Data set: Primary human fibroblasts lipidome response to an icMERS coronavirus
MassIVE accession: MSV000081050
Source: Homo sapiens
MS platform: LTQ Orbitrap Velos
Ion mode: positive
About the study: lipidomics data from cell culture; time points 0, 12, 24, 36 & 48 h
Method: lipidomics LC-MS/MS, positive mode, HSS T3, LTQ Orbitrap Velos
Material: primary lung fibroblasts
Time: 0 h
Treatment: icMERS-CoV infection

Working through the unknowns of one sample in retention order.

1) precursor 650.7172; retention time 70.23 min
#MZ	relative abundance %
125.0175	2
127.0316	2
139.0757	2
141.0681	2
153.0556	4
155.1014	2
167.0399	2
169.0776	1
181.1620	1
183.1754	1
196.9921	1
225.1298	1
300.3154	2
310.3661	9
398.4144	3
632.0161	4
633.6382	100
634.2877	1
Reads as inorganic or metal-containing ion. This scan alone may not settle the call. Confidence 0.78.

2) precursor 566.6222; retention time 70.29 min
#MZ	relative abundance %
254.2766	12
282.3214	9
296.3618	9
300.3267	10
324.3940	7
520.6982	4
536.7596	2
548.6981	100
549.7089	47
Tentative composition C38H80NO+. This scan alone may not settle the call.

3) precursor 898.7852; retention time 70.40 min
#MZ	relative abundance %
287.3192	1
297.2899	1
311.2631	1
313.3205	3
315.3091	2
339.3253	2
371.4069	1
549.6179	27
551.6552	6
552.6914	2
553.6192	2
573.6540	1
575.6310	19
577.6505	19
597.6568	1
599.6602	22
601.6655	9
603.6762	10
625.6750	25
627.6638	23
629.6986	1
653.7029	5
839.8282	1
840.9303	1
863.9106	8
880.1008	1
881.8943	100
Tentative composition C57H104NO6+.

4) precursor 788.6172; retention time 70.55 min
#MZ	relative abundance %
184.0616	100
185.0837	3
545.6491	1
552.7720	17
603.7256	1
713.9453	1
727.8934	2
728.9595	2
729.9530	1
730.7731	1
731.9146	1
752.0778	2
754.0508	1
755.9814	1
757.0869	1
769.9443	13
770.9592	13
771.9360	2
Tentative composition C44H87NO8P+.

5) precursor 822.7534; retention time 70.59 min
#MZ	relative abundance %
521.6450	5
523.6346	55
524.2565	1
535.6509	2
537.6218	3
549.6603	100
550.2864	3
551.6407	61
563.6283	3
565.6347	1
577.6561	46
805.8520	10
Ion formula C51H100NO6+; adduct and structure open. This scan alone may not settle the call.

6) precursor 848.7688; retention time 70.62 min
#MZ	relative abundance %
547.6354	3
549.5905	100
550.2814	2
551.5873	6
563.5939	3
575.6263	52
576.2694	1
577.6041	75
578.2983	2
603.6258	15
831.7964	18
Ion formula C53H102NO6+; adduct and structure open. This scan alone may not settle the call.

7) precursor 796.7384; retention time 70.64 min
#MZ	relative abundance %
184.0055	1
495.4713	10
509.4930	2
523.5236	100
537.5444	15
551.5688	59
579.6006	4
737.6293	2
Ion formula C49H98NO6+; adduct and structure open. This scan alone may not settle the call. Some main peaks are unassigned, so the spectrum may be mixed.

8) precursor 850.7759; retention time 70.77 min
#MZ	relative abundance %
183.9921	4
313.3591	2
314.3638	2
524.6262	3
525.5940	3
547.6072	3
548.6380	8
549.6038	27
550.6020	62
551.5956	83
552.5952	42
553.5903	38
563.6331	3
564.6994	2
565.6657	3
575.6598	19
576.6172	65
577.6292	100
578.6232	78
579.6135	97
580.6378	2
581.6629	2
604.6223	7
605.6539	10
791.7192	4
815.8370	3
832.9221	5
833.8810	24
Tentative composition C53H102NO6+. The selected precursor is its M+2 isotope peak.

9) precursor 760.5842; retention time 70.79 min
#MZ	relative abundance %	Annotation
184.0375	100	C4H11NO5P+
184.8520	2
522.6307	1
566.8437	1
700.8333	1
702.9454	3
703.9295	1
715.1396	1
724.8467	1
741.9370	7
742.9164	15
743.8107	8
Ion formula C42H83NO8P+; adduct and structure open. Likely class: Glycerophospholipids. This scan alone may not settle the call. Confidence 0.96.

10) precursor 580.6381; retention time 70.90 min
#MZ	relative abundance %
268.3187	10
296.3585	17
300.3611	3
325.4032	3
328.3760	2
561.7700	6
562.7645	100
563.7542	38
Reads as inorganic or metal-containing ion. Confidence 0.80.

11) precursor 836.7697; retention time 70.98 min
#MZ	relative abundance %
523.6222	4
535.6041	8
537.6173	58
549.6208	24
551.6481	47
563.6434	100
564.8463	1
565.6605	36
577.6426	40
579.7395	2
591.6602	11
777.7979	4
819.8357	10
Ion formula C52H102NO6+; adduct and structure open. This scan alone may not settle the call.

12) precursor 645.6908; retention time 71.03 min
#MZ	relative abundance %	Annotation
95.0852	25	C7H11+
97.1009	29	C7H13+
99.0803	7	C6H11O+
109.1011	43	C8H13+
111.1167	21	C8H15+
113.0959	7	C7H13O+
123.1168	52	C9H15+
125.1324	11	C9H17+
127.1119	4	C8H15O+
137.1325	25	C10H17+
141.1276	13	C9H17O+
151.1482	20	C11H19+
155.1431	7	C10H19O+
165.1637	17	C12H21+
169.1589	5	C11H21O+
179.1794	6	C13H23+
183.1747	6	C12H23O+
211.2057	6	C14H27O+
225.2219	5	C15H29O+
239.2367	6	C16H31O+
253.2521	5	C17H33O+
267.2675	5	C18H35O+
295.2977	4
309.3152	5	C21H41O+
348.3625	8
589.6265	4	C41H81O+
607.6562	10
645.6912	100	precursor
Tentative composition C45H89O+. Confidence 0.56.

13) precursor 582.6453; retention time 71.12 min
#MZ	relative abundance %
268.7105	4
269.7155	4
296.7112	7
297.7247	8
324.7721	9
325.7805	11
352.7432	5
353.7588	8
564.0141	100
Reads as inorganic or metal-containing ion. Confidence 0.65.

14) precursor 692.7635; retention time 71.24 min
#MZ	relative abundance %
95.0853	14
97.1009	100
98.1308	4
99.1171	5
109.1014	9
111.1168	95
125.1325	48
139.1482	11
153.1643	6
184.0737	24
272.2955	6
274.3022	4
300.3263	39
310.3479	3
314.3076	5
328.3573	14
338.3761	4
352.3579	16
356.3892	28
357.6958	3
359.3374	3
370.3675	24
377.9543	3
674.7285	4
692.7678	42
Fragments with one fitting formula: 153.1643 C11H21+, 139.1482 C10H19+, 125.1325 C9H17+, 111.1168 C8H15+, 109.1014 C8H13+, 99.1171 C7H15+, 97.1009 C7H13+, 95.0853 C7H11+. Tentative formulas, best first: C47H98NO+ 0.49.

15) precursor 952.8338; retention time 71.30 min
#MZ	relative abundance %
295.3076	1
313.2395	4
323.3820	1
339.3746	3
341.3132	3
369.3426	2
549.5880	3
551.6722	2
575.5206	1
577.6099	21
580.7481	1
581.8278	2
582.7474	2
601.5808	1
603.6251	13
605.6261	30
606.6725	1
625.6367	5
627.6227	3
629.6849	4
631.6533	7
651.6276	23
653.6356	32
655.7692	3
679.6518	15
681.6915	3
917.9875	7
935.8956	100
Tentative composition C61H110NO6+.

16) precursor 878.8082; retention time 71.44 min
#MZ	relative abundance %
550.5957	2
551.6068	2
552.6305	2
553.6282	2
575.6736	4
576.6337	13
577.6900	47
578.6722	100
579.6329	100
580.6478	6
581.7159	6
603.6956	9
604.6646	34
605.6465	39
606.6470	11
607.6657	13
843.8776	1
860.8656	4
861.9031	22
Tentative composition C55H106NO6+. The selected precursor is its M+2 isotope peak.

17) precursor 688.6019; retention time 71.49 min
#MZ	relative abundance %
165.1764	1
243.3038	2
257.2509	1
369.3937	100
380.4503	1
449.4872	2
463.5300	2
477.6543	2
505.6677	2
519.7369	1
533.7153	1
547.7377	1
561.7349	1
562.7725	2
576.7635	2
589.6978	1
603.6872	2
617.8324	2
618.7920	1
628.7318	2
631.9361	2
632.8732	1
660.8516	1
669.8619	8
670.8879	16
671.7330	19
Reads as inorganic or metal-containing ion. Confidence 0.65.

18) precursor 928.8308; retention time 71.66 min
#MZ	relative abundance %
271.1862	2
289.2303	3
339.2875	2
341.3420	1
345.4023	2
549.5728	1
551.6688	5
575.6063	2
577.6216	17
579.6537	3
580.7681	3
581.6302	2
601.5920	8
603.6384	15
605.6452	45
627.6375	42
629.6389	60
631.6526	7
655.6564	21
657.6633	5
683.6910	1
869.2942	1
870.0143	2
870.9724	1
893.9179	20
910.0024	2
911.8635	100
Tentative composition C59H110NO6+.

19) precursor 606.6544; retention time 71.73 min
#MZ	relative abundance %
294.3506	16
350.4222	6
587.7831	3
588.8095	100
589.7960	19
Reads as inorganic or metal-containing ion. This scan alone may not settle the call. Confidence 0.78.
